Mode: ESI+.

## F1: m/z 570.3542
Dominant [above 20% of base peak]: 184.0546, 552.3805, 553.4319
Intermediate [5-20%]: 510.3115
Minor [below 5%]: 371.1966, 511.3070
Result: Best ion formula, uncertain: C30H53NO7P+. This scan alone may not settle the call. Much of the strong signal is not assigned to this ion. RT 425 s.

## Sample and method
Acquired on: LTQ Velos ETD
Study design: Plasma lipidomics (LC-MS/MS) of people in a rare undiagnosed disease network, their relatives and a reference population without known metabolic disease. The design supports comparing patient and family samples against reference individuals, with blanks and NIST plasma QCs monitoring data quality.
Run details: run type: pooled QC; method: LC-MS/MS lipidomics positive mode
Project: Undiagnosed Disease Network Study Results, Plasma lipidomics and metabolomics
